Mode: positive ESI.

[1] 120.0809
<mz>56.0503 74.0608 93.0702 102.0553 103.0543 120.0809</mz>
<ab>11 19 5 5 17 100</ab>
<ann>"C3H6N+ (C5H4 lost)" "" "C7H9+ (HCN lost)" "" "C8H7+ (NH3 lost)" "C8H10N+ (precursor)"</ann>
Annotation: Ion formula C8H10N+; adduct and structure open. Possibly formed in the source. Estimated probability 1.00. Eluted at 5.6 min.

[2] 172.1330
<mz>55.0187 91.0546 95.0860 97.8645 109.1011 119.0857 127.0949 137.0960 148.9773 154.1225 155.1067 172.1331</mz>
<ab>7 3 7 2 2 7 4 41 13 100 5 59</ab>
<ann>"C3H3O+ (C6H15NO lost)" "" "C7H11+ (C2H7NO2 lost)" "" "" "C9H11+ (2 H2O + NH3 lost)" "" "C9H13O+ (H2O + NH3 lost)" "" "C9H16NO+ (H2O lost)" "C9H15O2+ (NH3 lost)" "C9H18NO2+ (precursor)"</ann>
Annotation: [M+H]+ of C9H17NO2, probably gabapentin, NCC1(CC(=O)O)CCCCC1. Class: Carboxylic acids and derivatives. Estimated probability 0.87. Eluted at 6.1 min.
Candidates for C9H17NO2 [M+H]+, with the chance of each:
gabapentin, NCC1(CC(=O)O)CCCCC1, p=0.87
something else, p=0.13

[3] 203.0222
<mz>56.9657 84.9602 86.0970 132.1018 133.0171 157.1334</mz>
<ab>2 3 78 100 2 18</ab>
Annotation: Not annotated. Eluted at 4.8 min.

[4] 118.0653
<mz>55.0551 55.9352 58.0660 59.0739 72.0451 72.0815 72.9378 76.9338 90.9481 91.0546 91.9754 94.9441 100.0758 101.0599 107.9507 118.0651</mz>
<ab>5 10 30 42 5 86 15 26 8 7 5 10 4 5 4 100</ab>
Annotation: Ion formula C8H8N+; adduct and structure open. A better scan would help confirm this. Eluted at 5.9 min.

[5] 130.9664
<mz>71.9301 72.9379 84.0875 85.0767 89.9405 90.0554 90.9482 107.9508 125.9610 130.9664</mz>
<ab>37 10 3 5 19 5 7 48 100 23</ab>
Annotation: Likely inorganic or metal-containing ion. Estimated probability 0.80. Eluted at 5.2 min.

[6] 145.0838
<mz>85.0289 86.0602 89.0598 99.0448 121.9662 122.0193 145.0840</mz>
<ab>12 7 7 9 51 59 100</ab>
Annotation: Small ions: 99.0448 C5H7O2+, 89.0598 C4H9O2+, 86.0602 C4H8NO+, 85.0289 C4H5O2+. Eluted at 5.7 min.

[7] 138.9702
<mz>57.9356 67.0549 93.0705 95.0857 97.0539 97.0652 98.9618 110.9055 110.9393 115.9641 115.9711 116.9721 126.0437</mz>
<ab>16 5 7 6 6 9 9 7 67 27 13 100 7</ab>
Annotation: Likely inorganic or metal-containing ion. Estimated probability 0.65. Eluted at 5.8 min.

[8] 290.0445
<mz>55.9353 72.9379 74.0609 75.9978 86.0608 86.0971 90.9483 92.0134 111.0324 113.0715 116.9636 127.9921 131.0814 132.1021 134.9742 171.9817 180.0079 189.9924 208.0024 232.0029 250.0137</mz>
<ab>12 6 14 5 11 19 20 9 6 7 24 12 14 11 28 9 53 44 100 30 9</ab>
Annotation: Probably not a sample metabolite as such: iron adduct ion, FeC10H18O6+. Estimated probability 0.68. Eluted at 4.7 min.

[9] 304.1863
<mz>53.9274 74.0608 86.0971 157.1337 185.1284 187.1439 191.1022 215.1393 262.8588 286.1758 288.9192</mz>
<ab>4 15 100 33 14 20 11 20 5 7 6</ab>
<ann>"" "C3H8NO+" "C5H12N+" "C8H17N2O+ (C5H9NO4 lost)" "C9H17N2O2+ (C4H9NO3 lost)" "C9H19N2O2+ (C4H7NO3 lost)" "C7H15N2O4+ (C6H11NO lost)" "C10H19N2O3+ (C3H7NO2 lost)" "" "" ""</ann>
Annotation: C13H26N3O5+; most likely C13H25N3O5 as [M+H]+. No structure assigned. Estimated probability 0.96. Eluted at 4.3 min.
Candidates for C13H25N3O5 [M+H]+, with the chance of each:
Ile-Ala-Thr, CCC(C)C(N)C(=O)NC(C)C(=O)NC(C(=O)O)C(C)O, p=0.23
Ile-Thr-Ala, CCC(C)C(N)C(=O)NC(C(=O)NC(C)C(=O)O)C(C)O, p=0.04
something else, p=0.73

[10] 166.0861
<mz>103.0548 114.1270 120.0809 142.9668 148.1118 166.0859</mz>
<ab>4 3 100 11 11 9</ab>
<ann>"C8H7+ (CH5NO2 lost)" "" "C8H10N+ phenylalanine immonium" "" "" "C9H12NO2+ (precursor)"</ann>
Annotation: [M+H]+ of C9H11NO2, probably Phenylalanine, NC(Cc1ccccc1)C(=O)O. Estimated probability 0.82. Eluted at 5.9 min.
Candidates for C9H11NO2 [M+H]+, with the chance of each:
Phenylalanine, NC(Cc1ccccc1)C(=O)O, p=0.82
something else, p=0.18

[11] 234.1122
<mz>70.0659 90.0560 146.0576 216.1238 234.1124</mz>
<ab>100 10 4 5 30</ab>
<ann>"C4H8N+ (C9H8O3 lost)" "C3H8NO2+ (C10H8O lost)" "" "" "C13H16NO3+ (precursor)"</ann>
Annotation: C13H16NO3+; most likely C13H15NO3 as [M+H]+. No structure assigned. Estimated probability 0.90. Eluted at 6.4 min.

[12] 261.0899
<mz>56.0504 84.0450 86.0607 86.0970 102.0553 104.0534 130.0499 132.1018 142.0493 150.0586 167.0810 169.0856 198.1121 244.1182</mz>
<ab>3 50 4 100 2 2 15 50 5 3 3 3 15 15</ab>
<ann>"" "C4H6NO+ (C6H11NO3S lost)" "" "C5H12N+ (C5H5NO4S lost)" "" "" "C5H8NO3+ (C5H9NOS lost)" "C6H14NO2+ (C4H3NO2S lost)" "C6H8NO3+ (C4H9NOS lost)" "" "" "" "C10H16NO3+ (HNOS lost)" ""</ann>
Annotation: Tentative composition C10H17N2O4S+. Class: Carboxylic acids and derivatives. Estimated probability 0.82. Eluted at 6.2 min.

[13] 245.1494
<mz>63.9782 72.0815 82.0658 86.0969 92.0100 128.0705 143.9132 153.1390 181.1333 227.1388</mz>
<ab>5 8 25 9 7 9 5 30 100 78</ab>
<ann>"" "C4H10N+ (C7H11NO4 lost)" "C5H8N+ (C6H13NO4 lost)" "C5H12N+ (C6H9NO4 lost)" "" "C6H10NO2+ (C5H11NO2 lost)" "" "C9H17N2+ (C2H4O4 lost)" "C10H17N2O+ (CH2O2 + H2O lost)" "C11H19N2O3+ (H2O lost)"</ann>
Annotation: C11H21N2O4+; most likely C11H20N2O4 as [M+H]+. No structure assigned. Estimated probability 0.78. Eluted at 5.8 min.

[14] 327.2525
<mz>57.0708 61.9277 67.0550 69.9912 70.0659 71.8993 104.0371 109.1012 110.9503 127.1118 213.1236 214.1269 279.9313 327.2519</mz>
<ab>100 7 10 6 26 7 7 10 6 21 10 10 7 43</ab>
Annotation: Small ions: 127.1118 C8H15O+, 109.1012 C8H13+. Eluted at 5.8 min.

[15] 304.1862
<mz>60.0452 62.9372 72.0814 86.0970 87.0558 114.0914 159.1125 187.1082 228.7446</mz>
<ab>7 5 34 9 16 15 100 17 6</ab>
<ann>"C2H6NO+" "" "C4H10N+" "C5H12N+" "C3H7N2O+" "C6H12NO+ (C7H14N2O4 lost)" "C7H15N2O2+ (C6H11NO3 lost)" "C8H15N2O3+ (C5H11NO2 lost)" ""</ann>
Annotation: Tentatively Ser-Val-Val, CC(C)C(NC(=O)C(NC(=O)C(N)CO)C(C)C)C(=O)O or a related isomer (C13H25N3O5, [M+H]+). Estimated probability 0.65. Eluted at 5.2 min.
Candidates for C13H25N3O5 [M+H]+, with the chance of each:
Ser-Val-Val, CC(C)C(NC(=O)C(NC(=O)C(N)CO)C(C)C)C(=O)O, p=0.65
something else, p=0.35

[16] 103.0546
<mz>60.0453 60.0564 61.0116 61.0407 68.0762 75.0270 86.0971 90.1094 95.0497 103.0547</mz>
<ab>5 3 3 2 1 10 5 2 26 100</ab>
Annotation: Not annotated. Eluted at 4.3 min.

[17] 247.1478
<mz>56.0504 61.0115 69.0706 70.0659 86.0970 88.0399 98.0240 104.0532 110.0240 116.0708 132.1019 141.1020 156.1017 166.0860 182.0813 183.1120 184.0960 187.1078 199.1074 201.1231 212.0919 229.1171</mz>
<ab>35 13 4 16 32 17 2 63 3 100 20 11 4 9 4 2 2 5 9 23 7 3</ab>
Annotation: C10H20N3O4+; most likely C10H19N3O4 as [M+H]+. No structure assigned. What was isolated is the M+1 isotope of that ion. Estimated probability 0.93. Eluted at 4.5 min.

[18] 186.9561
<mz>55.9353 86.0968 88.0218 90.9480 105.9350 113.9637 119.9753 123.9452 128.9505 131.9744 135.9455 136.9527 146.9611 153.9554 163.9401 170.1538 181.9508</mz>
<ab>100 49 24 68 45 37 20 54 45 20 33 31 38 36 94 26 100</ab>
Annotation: Likely inorganic or metal-containing ion. Estimated probability 0.80. Eluted at 6.0 min.

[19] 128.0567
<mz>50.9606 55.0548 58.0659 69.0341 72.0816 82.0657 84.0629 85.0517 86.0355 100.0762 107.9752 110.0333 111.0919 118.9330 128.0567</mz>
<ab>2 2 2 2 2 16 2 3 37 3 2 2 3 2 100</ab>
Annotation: [M+H]+ of C3H5N5O, probably Ammeline, Nc1nc(N)nc(O)n1. Estimated probability 0.74. Eluted at 5.1 min.
Candidates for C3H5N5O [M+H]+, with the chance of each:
Ammeline, Nc1nc(N)nc(O)n1, p=0.74
something else, p=0.26

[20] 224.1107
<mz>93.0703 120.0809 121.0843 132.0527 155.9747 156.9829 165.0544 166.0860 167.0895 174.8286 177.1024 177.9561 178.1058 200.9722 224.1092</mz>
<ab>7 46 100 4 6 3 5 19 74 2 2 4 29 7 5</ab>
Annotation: Ion formula C11H15N2O3+; adduct and structure open. What was isolated is the M+1 isotope of that ion. Eluted at 5.7 min.

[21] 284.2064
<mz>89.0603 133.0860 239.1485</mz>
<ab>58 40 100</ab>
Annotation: Ion formula C12H30NO6+; adduct and structure open. Eluted at 5.6 min.

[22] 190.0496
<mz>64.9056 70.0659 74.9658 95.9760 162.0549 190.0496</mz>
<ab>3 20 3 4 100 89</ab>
<ann>"" "" "" "" "C9H8NO2+ (CO lost)" "C10H8NO3+ (precursor)"</ann>
Annotation: C10H8NO3+; most likely C10H7NO3 as [M+H]+. No structure assigned. Estimated probability 0.90. Eluted at 6.9 min.
Candidates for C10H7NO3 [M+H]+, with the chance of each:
Kynurenic acid, O=C(O)c1cc(=O)c2ccccc2[nH]1, p=0.38
(8-hydroxyquinolin-2-yl) formate, O=COc1ccc2cccc(O)c2n1, p=0.04
something else, p=0.58

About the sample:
Acquired on: Q Exactive
Sample: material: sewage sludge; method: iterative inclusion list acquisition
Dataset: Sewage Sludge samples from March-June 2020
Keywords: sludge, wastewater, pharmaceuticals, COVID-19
